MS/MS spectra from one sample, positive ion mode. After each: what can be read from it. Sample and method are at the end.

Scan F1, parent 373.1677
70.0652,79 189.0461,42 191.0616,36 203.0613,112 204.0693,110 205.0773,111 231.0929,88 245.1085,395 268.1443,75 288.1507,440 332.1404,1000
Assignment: Best ion formula, uncertain: C19H22FN4O3+. Confidence 0.73. RT 217 s.
Fragment ions: m/z 70.0652 C4H8N+; m/z 189.0461 C10H6FN2O+; m/z 205.0773 C11H10FN2O+; m/z 268.1443 C16H18N3O+; m/z 332.1404 C17H19FN3O3+ loss of C2H3N

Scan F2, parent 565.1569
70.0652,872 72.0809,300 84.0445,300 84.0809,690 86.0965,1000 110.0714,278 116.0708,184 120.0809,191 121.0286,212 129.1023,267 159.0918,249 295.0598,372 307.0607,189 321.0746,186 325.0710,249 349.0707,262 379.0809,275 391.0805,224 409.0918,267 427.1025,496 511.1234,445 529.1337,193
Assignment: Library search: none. No confident formula. Neutral losses: 2 H2O to 529.1337, 3 H2O to 511.1234. Fragments with one fitting formula: 159.0918 C10H11N2+, 129.1023 C6H13N2O+, 120.0809 C8H10N+, 116.0708 C5H10NO2+, 110.0714 C5H8N3+, 86.0965 C5H12N+, 84.0809 C5H10N+, 84.0445 C4H6NO+, 72.0809 C4H10N+, 70.0652 C4H8N+. Often a marker: 159.0918 (tryptophan immonium), 120.0809 (phenylalanine immonium), 110.0714 (histidine immonium); isomers are possible. RT 219 s.

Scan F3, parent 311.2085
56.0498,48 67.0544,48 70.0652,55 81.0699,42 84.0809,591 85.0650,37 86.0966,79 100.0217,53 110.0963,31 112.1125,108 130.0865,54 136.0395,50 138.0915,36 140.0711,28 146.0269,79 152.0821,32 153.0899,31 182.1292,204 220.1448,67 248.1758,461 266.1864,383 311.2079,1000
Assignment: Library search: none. Tentative formulas, best first: C15H27N4O3+, score 0.55. If C15H27N4O3+: peaks explained: 266.1864 C14H24N3O2+, 248.1758 C14H22N3O+, 220.1448 C12H18N3O+, 182.1292 C9H16N3O+, 152.0821 C7H10N3O+, 140.0711 C7H10NO2+, 138.0915 C8H12NO+, 136.0395 C7H6NO2+, 130.0865 C6H12NO2+, 112.1125 C7H14N+, 110.0963 C7H12N+, 86.0966 C5H12N+, 85.0650 C5H9O+, 84.0809 C5H10N+, 81.0699 C6H9+, 70.0652 C4H8N+, 67.0544 C5H7+, 56.0498 C3H6N+. Neutral losses: CH3NO to 266.1864, C3H9NO2 to 220.1448. RT 219 s.

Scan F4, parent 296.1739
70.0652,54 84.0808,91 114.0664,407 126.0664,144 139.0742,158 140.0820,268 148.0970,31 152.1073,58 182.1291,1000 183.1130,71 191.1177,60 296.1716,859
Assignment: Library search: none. No confident formula. Fragments with one fitting formula: 152.1073 C9H14NO+, 140.0820 C6H10N3O+, 126.0664 C5H8N3O+, 114.0664 C4H8N3O+, 84.0808 C5H10N+, 70.0652 C4H8N+. RT 219 s.

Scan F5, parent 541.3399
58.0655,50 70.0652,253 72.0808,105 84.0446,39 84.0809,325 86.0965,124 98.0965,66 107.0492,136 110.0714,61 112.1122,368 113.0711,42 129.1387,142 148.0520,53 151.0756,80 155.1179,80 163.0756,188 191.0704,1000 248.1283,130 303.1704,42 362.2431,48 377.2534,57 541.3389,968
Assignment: Ion C30H45N4O5+, likely [M+H]+ of C30H44N4O5; structure open. Confidence 0.88. RT 220 s.
Fragment ions: m/z 58.0655 C3H8N+; m/z 70.0652 C4H8N+; m/z 72.0808 C4H10N+; m/z 84.0809 C5H10N+; m/z 86.0965 C5H12N+; m/z 98.0965 C6H12N+; m/z 107.0492 C7H7O+; m/z 110.0714 C5H8N3+; m/z 112.1122 C7H14N+; m/z 113.0711 C5H9N2O+; m/z 129.1387 C7H17N2+; m/z 151.0756 C9H11O2+; m/z 155.1179 C8H15N2O+; m/z 163.0756 C10H11O2+; m/z 191.0704 C11H11O3+; m/z 248.1283 C14H18NO3+; m/z 303.1704 C17H23N2O3+; m/z 362.2431 C20H32N3O3+; m/z 377.2534 C20H33N4O3+; m/z 541.3389 C30H45N4O5+ precursor
Chance of each structure for C30H44N4O5 [M+H]+: COc1ccc(C=CC(=O)NCCCNCCCCNCCCNC(=O)CCc2ccc(O)cc2)cc1OC (in silico) (0.06); COc1ccc(C=CC(=O)NCCCNCCCCN(CCCN)C(=O)CCc2ccc(O)cc2)cc1OC (in silico) (0.04); not listed (0.90)

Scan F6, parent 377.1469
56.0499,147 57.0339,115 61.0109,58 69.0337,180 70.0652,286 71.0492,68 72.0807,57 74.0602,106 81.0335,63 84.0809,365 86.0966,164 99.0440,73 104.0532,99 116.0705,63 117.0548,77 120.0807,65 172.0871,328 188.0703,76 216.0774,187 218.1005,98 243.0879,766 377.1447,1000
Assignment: Likely Riboflavin, Cc1cc2nc3c(=O)[nH]c(=O)nc-3n(CC(O)C(O)C(O)CO)c2cc1C (C17H20N4O6, [M+H]+). Likely class: Pteridines and derivatives. Confidence 0.86. RT 222 s.
Fragment ions: m/z 56.0499 C3H6N+; m/z 57.0339 C3H5O+; m/z 69.0337 C4H5O+; m/z 70.0652 C4H8N+; m/z 71.0492 C4H7O+; m/z 72.0807 C4H10N+; m/z 74.0602 C3H8NO+; m/z 81.0335 C5H5O+; m/z 84.0809 C5H10N+; m/z 86.0966 C5H12N+; m/z 99.0440 C5H7O2+; m/z 116.0705 C5H10NO2+; m/z 117.0548 C5H9O3+; m/z 120.0807 C8H10N+; m/z 172.0871 C10H10N3+; m/z 188.0703 C11H10NO2+; m/z 216.0774 C11H10N3O2+; m/z 243.0879 C12H11N4O2+ (piece *n1c2nc(=O)[nH]c(=O)c-2nc2cc(C)c(C)cc21); m/z 377.1447 C17H21N4O6+ precursor
Chance of each structure for C17H20N4O6 [M+H]+: Riboflavin, Cc1cc2nc3c(=O)[nH]c(=O)nc-3n(CC(O)C(O)C(O)CO)c2cc1C (0.86); not listed (0.14)

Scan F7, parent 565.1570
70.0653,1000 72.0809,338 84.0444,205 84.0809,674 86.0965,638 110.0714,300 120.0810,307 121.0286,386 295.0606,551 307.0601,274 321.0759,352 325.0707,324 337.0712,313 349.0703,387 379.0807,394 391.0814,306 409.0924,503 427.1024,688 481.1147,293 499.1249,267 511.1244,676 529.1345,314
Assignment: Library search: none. Tentative formulas, best first: C27H25N4O10+, score 0.09. Neutral losses: 2 H2O to 529.1345, 3 H2O to 511.1244. Fragments with one fitting formula: 120.0810 C8H10N+, 110.0714 C5H8N3+, 86.0965 C5H12N+, 84.0809 C5H10N+, 84.0444 C4H6NO+, 72.0809 C4H10N+, 70.0653 C4H8N+. Often a marker: 120.0810 (phenylalanine immonium), 110.0714 (histidine immonium), 86.0965 (leucine or isoleucine immonium); isomers are possible. RT 222 s.

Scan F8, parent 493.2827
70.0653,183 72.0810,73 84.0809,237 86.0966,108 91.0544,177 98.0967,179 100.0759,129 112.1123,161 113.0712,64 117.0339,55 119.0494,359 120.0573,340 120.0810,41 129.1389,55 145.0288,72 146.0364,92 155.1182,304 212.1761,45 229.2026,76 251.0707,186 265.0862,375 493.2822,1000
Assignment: Ion C28H37N4O4+, likely [M+H]+ of C28H36N4O4; structure open. Confidence 0.76. RT 224 s.
Fragment ions: m/z 70.0653 C4H8N+; m/z 72.0810 C4H10N+; m/z 84.0809 C5H10N+; m/z 86.0966 C5H12N+; m/z 91.0544 C7H7+; m/z 98.0967 C6H12N+; m/z 100.0759 C5H10NO+; m/z 112.1123 C7H14N+; m/z 113.0712 C5H9N2O+; m/z 117.0339 C8H5O+; m/z 119.0494 C8H7O+; m/z 120.0573 C8H8O+•; m/z 120.0810 C8H10N+; m/z 129.1389 C7H17N2+; m/z 145.0288 C9H5O2+; m/z 146.0364 C9H6O2+•; m/z 155.1182 C8H15N2O+; m/z 212.1761 C11H22N3O+; m/z 229.2026 C11H25N4O+; m/z 251.0707 C16H11O3+; m/z 265.0862 C17H13O3+; m/z 493.2822 C28H37N4O4+ precursor
Chance of each structure for C28H36N4O4 [M+H]+: O=C1C2c3cc(ccc3OC2c2ccc(O)cc2)C2CC(O)=NCCCN1CCCCNCCCN2 (0.24); O=C1CC2NCCCNCCCCN(CCCN1)C(=O)C=Cc1ccc(O)c(c1)Oc1ccc2cc1 (0.20); O=C1CC2NCCCNCCCCN(CCCN1)C(=O)C1c3c(cccc32)OC1c1ccc(O)cc1 (0.06); O=C1CC2NCCCCNCCCN(CCCN1)C(=O)C1c3cc2ccc3OC1c1ccc(O)cc1 (0.03); not listed (0.47)

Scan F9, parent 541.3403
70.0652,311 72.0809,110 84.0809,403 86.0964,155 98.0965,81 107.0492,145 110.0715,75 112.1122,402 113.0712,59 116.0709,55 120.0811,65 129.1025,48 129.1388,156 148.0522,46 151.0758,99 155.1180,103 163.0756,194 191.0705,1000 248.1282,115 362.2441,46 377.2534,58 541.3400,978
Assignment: Ion C30H45N4O5+, likely [M+H]+ of C30H44N4O5; structure open. Confidence 0.88. RT 224 s.
Fragment ions: m/z 70.0652 C4H8N+; m/z 72.0809 C4H10N+; m/z 84.0809 C5H10N+; m/z 86.0964 C5H12N+; m/z 98.0965 C6H12N+; m/z 107.0492 C7H7O+; m/z 110.0715 C5H8N3+; m/z 112.1122 C7H14N+; m/z 113.0712 C5H9N2O+; m/z 116.0709 C5H10NO2+; m/z 120.0811 C8H10N+; m/z 129.1025 C6H13N2O+; m/z 129.1388 C7H17N2+; m/z 151.0758 C9H11O2+; m/z 155.1180 C8H15N2O+; m/z 163.0756 C10H11O2+; m/z 191.0705 C11H11O3+; m/z 248.1282 C14H18NO3+; m/z 362.2441 C20H32N3O3+; m/z 377.2534 C20H33N4O3+; m/z 541.3400 C30H45N4O5+ precursor
Chance of each structure for C30H44N4O5 [M+H]+: COc1ccc(C=CC(=O)NCCCNCCCCNCCCNC(=O)CCc2ccc(O)cc2)cc1OC (in silico) (0.06); COc1ccc(C=CC(=O)NCCCNCCCCN(CCCN)C(=O)CCc2ccc(O)cc2)cc1OC (in silico) (0.04); not listed (0.90)

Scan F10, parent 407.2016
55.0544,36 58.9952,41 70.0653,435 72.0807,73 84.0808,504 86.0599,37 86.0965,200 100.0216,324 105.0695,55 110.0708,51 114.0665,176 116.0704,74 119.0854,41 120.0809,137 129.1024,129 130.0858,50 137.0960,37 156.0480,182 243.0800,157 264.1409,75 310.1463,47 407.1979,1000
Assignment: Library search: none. Tentative formulas, best first: C21H31N2O4S+, score 0.11. Fragments with one fitting formula: 129.1024 C6H13N2O+, 120.0809 C8H10N+, 119.0854 C9H11+, 116.0704 C5H10NO2+, 110.0708 C5H8N3+, 105.0695 C8H9+, 86.0965 C5H12N+, 86.0599 C4H8NO+, 84.0808 C5H10N+, 72.0807 C4H10N+, 70.0653 C4H8N+, 55.0544 C4H7+. Often a marker: 120.0809 (phenylalanine immonium), 86.0965 (leucine or isoleucine immonium), 84.0808 (lysine or pipecolate immonium); isomers are possible. RT 225 s.

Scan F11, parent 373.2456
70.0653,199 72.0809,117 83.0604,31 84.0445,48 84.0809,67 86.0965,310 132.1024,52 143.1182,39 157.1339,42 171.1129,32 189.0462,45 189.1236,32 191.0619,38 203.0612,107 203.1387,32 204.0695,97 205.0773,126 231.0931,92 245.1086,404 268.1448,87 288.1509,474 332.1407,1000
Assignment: Best ion formula, uncertain: C17H33N4O5+. The call may need more than this one scan. Some main peaks are unassigned, so the spectrum may be mixed. RT 226 s.

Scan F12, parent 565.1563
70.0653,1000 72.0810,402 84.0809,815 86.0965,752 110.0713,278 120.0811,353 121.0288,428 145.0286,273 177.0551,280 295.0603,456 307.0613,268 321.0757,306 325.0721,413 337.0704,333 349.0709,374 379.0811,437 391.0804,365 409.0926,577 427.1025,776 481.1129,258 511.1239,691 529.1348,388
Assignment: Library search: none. No confident formula. Neutral losses: 2 H2O to 529.1348, 3 H2O to 511.1239. Fragments with one fitting formula: 120.0811 C8H10N+, 110.0713 C5H8N3+, 86.0965 C5H12N+, 84.0809 C5H10N+, 72.0810 C4H10N+, 70.0653 C4H8N+. Often a marker: 120.0811 (phenylalanine immonium), 110.0713 (histidine immonium), 86.0965 (leucine or isoleucine immonium); isomers are possible. RT 227 s.

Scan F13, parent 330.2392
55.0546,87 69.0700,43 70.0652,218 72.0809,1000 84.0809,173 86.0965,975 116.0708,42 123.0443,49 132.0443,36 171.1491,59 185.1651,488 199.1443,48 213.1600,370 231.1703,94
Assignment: Tentatively Val-Val-Ile, CCC(C)C(NC(=O)C(NC(=O)C(N)C(C)C)C(C)C)C(=O)O or a related isomer (C16H31N3O4, [M+H]+). Likely class: Polypeptides. Confidence 0.52. RT 228 s.
Fragment ions: m/z 55.0546 C4H7+; m/z 69.0700 C5H9+; m/z 70.0652 C4H8N+; m/z 72.0809 C4H10N+; m/z 84.0809 C5H10N+; m/z 86.0965 C5H12N+; m/z 116.0708 C5H10NO2+; m/z 123.0443 C7H7O2+; m/z 171.1491 C9H19N2O+; m/z 185.1651 C10H21N2O+; m/z 199.1443 C10H19N2O2+; m/z 213.1600 C11H21N2O2+; m/z 231.1703 C11H23N2O3+ loss of C5H9NO
Chance of each structure for C16H31N3O4 [M+H]+: Val-Val-Ile, CCC(C)C(NC(=O)C(NC(=O)C(N)C(C)C)C(C)C)C(=O)O (0.21); Val-Ile-Val, CCC(C)C(NC(=O)C(N)C(C)C)C(=O)NC(C(=O)O)C(C)C (0.13); not listed (0.66)

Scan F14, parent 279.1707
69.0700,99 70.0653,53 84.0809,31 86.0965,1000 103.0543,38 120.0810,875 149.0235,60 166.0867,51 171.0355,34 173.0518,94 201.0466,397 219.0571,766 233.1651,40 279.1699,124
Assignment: Best ion formula, uncertain: C15H23N2O3+. Confidence 0.66. RT 228 s.
Fragment ions: m/z 69.0700 C5H9+; m/z 70.0653 C4H8N+; m/z 86.0965 C5H12N+; m/z 120.0810 C8H10N+; m/z 149.0235 C8H5O3+; m/z 166.0867 C9H12NO2+; m/z 233.1651 C14H21N2O+ loss of CH2O2; m/z 279.1699 C15H23N2O3+ precursor

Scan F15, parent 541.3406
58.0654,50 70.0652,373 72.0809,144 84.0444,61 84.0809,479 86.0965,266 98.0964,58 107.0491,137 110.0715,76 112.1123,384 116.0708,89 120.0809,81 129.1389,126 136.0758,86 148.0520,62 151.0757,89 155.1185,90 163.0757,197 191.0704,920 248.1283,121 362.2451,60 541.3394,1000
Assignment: Ion C30H45N4O5+, likely [M+H]+ of C30H44N4O5; structure open. Confidence 0.87. RT 229 s.
Fragment ions: m/z 58.0654 C3H8N+; m/z 70.0652 C4H8N+; m/z 72.0809 C4H10N+; m/z 84.0444 C4H6NO+; m/z 84.0809 C5H10N+; m/z 86.0965 C5H12N+; m/z 98.0964 C6H12N+; m/z 107.0491 C7H7O+; m/z 110.0715 C5H8N3+; m/z 112.1123 C7H14N+; m/z 116.0708 C5H10NO2+; m/z 120.0809 C8H10N+; m/z 129.1389 C7H17N2+; m/z 136.0758 C8H10NO+; m/z 151.0757 C9H11O2+; m/z 155.1185 C8H15N2O+; m/z 163.0757 C10H11O2+; m/z 191.0704 C11H11O3+; m/z 248.1283 C14H18NO3+; m/z 362.2451 C20H32N3O3+; m/z 541.3394 C30H45N4O5+ precursor
Chance of each structure for C30H44N4O5 [M+H]+: COc1ccc(C=CC(=O)NCCCNCCCCNCCCNC(=O)CCc2ccc(O)cc2)cc1OC (in silico) (0.06); COc1ccc(C=CC(=O)NCCCNCCCCN(CCCN)C(=O)CCc2ccc(O)cc2)cc1OC (in silico) (0.04); not listed (0.90)

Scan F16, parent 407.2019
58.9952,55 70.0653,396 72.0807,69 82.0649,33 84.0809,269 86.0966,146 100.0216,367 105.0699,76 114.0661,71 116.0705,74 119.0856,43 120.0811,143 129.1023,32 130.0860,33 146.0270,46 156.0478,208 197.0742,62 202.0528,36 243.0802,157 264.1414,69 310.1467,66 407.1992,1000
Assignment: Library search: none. Tentative formulas, best first: C21H31N2O4S+, score 0.18. Fragments with one fitting formula: 129.1023 C6H13N2O+, 120.0811 C8H10N+, 119.0856 C9H11+, 116.0705 C5H10NO2+, 114.0661 C4H8N3O+, 105.0699 C8H9+, 86.0966 C5H12N+, 84.0809 C5H10N+, 82.0649 C5H8N+, 72.0807 C4H10N+, 70.0653 C4H8N+. Often a marker: 120.0811 (phenylalanine immonium), 86.0966 (leucine or isoleucine immonium), 84.0809 (lysine or pipecolate immonium); isomers are possible. RT 230 s.

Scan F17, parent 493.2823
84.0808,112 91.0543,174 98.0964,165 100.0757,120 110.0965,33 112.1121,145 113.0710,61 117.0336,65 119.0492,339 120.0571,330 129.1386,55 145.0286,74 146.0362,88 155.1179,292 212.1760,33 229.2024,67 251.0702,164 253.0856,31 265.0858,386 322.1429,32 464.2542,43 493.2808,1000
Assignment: Ion C28H37N4O4+, likely [M+H]+ of C28H36N4O4; structure open. Confidence 0.77. RT 231 s.
Fragment ions: m/z 84.0808 C5H10N+; m/z 91.0543 C7H7+; m/z 98.0964 C6H12N+; m/z 100.0757 C5H10NO+; m/z 110.0965 C7H12N+; m/z 112.1121 C7H14N+; m/z 113.0710 C5H9N2O+; m/z 117.0336 C8H5O+; m/z 119.0492 C8H7O+; m/z 120.0571 C8H8O+•; m/z 129.1386 C7H17N2+; m/z 145.0286 C9H5O2+; m/z 146.0362 C9H6O2+•; m/z 155.1179 C8H15N2O+; m/z 212.1760 C11H22N3O+; m/z 229.2024 C11H25N4O+; m/z 251.0702 C16H11O3+; m/z 253.0856 C16H13O3+; m/z 265.0858 C17H13O3+; m/z 464.2542 C27H34N3O4+ loss of CH3N; m/z 493.2808 C28H37N4O4+ precursor
Chance of each structure for C28H36N4O4 [M+H]+: O=C1C2c3cc(ccc3OC2c2ccc(O)cc2)C2CC(O)=NCCCN1CCCCNCCCN2 (0.24); O=C1CC2NCCCNCCCCN(CCCN1)C(=O)C=Cc1ccc(O)c(c1)Oc1ccc2cc1 (0.20); O=C1CC2NCCCNCCCCN(CCCN1)C(=O)C1c3c(cccc32)OC1c1ccc(O)cc1 (0.06); O=C1CC2NCCCCNCCCN(CCCN1)C(=O)C1c3cc2ccc3OC1c1ccc(O)cc1 (0.03); not listed (0.47)

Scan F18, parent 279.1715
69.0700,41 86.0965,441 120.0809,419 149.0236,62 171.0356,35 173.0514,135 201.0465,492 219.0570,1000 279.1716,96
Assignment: Best ion formula, uncertain: C15H23N2O3+. RT 232 s.

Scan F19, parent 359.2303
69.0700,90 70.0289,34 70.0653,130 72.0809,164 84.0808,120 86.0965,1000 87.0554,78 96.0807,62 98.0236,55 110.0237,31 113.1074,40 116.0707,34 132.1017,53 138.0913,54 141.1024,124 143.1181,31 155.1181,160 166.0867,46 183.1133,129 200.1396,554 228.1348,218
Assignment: Tentatively Asn-Leu-Ile, CCC(C)C(NC(=O)C(CC(C)C)NC(=O)C(N)CC(N)=O)C(=O)O or a related isomer (C16H30N4O5, [M+H]+). Confidence 0.52. RT 233 s.
Fragment ions: m/z 69.0700 C5H9+; m/z 70.0653 C4H8N+; m/z 72.0809 C4H10N+; m/z 84.0808 C5H10N+; m/z 86.0965 C5H12N+; m/z 87.0554 C3H7N2O+; m/z 96.0807 C6H10N+; m/z 98.0236 C4H4NO2+; m/z 113.1074 C6H13N2+; m/z 132.1017 C6H14NO2+; m/z 138.0913 C8H12NO+; m/z 141.1024 C7H13N2O+; m/z 155.1181 C8H15N2O+; m/z 166.0867 C9H12NO2+; m/z 183.1133 C9H15N2O2+; m/z 200.1396 C9H18N3O2+; m/z 228.1348 C10H18N3O3+
Chance of each structure for C16H30N4O5 [M+H]+: Asn-Ile-Ile, CCC(C)C(NC(=O)C(NC(=O)C(N)CC(N)=O)C(C)CC)C(=O)O (0.10); Asn-Ile-Leu, CCC(C)C(NC(=O)C(N)CC(N)=O)C(=O)NC(CC(C)C)C(=O)O (0.04); Asn-Leu-Ile, CCC(C)C(NC(=O)C(CC(C)C)NC(=O)C(N)CC(N)=O)C(=O)O (0.04); not listed (0.82)

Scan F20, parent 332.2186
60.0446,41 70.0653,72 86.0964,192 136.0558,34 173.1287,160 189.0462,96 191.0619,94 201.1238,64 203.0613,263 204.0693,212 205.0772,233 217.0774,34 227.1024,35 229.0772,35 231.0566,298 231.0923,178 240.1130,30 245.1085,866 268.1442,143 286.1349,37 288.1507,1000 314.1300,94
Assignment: Best ion formula, uncertain: C15H30N3O5+. Another ion of the same compound would help confirm this. Some main peaks are unassigned, so the spectrum may be mixed. RT 235 s.

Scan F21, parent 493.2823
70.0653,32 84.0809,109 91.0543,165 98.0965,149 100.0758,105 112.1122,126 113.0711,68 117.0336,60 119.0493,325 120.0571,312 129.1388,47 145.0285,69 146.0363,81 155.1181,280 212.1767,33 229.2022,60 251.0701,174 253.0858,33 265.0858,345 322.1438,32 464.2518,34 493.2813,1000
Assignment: Ion C28H37N4O4+, likely [M+H]+ of C28H36N4O4; structure open. Confidence 0.77. RT 235 s.
Fragment ions: m/z 70.0653 C4H8N+; m/z 84.0809 C5H10N+; m/z 91.0543 C7H7+; m/z 98.0965 C6H12N+; m/z 100.0758 C5H10NO+; m/z 112.1122 C7H14N+; m/z 113.0711 C5H9N2O+; m/z 117.0336 C8H5O+; m/z 119.0493 C8H7O+; m/z 120.0571 C8H8O+•; m/z 129.1388 C7H17N2+; m/z 145.0285 C9H5O2+; m/z 146.0363 C9H6O2+•; m/z 155.1181 C8H15N2O+; m/z 212.1767 C11H22N3O+; m/z 229.2022 C11H25N4O+; m/z 251.0701 C16H11O3+; m/z 253.0858 C16H13O3+; m/z 265.0858 C17H13O3+; m/z 322.1438 C20H20NO3+; m/z 493.2813 C28H37N4O4+ precursor
Chance of each structure for C28H36N4O4 [M+H]+: O=C1C2c3cc(ccc3OC2c2ccc(O)cc2)C2CC(O)=NCCCN1CCCCNCCCN2 (0.24); O=C1CC2NCCCNCCCCN(CCCN1)C(=O)C=Cc1ccc(O)c(c1)Oc1ccc2cc1 (0.20); O=C1CC2NCCCNCCCCN(CCCN1)C(=O)C1c3c(cccc32)OC1c1ccc(O)cc1 (0.06); O=C1CC2NCCCCNCCCN(CCCN1)C(=O)C1c3cc2ccc3OC1c1ccc(O)cc1 (0.03); not listed (0.47)

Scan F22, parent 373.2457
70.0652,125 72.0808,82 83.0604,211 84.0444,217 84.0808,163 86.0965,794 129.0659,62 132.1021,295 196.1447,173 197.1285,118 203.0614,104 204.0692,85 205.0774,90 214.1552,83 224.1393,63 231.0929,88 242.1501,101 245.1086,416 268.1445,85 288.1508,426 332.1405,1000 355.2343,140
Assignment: Ion C17H33N4O5+, likely [M+H]+ of C17H32N4O5; structure open. Likely class: Polypeptides. This scan alone may not settle the call. Confidence 0.88. RT 235 s.
Fragment ions: m/z 70.0652 C4H8N+; m/z 72.0808 C4H10N+; m/z 83.0604 C4H7N2+; m/z 84.0444 C4H6NO+; m/z 84.0808 C5H10N+; m/z 86.0965 C5H12N+; m/z 129.0659 C5H9N2O2+; m/z 132.1021 C6H14NO2+; m/z 196.1447 C10H18N3O+; m/z 197.1285 C10H17N2O2+; m/z 214.1552 C10H20N3O2+; m/z 224.1393 C11H18N3O2+; m/z 242.1501 C11H20N3O3+; m/z 355.2343 C17H31N4O4+ loss of H2O

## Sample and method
Organism: Mus musculus
MS platform: Q Exactive
Material: feces
Strain: C57BL/6J
Method: Q Exactive
Data set: Hyperglycemic Gut Antibiotic Resilience
Keywords: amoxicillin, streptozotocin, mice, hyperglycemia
